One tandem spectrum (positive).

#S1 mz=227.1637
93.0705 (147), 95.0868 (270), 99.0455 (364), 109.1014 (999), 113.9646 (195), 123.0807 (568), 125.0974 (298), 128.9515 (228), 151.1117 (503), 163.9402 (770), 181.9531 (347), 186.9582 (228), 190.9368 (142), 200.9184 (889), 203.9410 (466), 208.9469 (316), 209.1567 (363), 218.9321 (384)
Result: C13H23O3+; most likely C13H22O3 as [M+H]+. No structure assigned. RT 497 s.

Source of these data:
Listed for the study as a whole: Homo sapiens, environmental samples
Acquired on: Orbitrap (Q-Exactive)
Study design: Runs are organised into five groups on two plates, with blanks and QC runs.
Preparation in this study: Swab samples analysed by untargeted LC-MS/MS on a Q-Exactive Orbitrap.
Material: swab
